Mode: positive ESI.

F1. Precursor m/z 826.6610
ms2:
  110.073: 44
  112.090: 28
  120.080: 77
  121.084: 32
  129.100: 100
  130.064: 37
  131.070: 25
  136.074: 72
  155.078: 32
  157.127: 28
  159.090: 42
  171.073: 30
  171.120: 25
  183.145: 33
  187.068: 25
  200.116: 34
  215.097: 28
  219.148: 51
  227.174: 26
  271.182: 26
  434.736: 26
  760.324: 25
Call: By mass alone: 159.090 C10H11N2+, 120.080 C8H10N+. No formula scored well. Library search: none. Observed at 459 s.

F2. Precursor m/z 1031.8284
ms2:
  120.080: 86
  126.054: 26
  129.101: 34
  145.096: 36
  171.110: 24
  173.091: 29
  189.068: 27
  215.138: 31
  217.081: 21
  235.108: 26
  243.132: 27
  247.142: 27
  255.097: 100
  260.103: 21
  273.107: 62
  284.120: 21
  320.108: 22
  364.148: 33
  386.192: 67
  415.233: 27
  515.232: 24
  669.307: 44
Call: By mass alone: 145.096 C6H13N2O2+, 120.080 C8H10N+. No formula scored well. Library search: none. Observed at 473 s.

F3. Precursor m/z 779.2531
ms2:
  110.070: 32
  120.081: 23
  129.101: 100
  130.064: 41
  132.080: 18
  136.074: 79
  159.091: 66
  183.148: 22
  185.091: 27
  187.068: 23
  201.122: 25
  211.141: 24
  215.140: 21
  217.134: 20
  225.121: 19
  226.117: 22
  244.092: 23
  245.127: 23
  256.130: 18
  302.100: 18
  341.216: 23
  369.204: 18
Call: By mass alone: 159.091 C10H11N2+, 132.080 C9H10N+, 120.081 C8H10N+. No formula scored well. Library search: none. Observed at 441 s.

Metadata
Organism: Homo sapiens
MS platform: maXis
Material: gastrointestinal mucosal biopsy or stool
Method: aqueous extract, maXis
Title: Human dataset
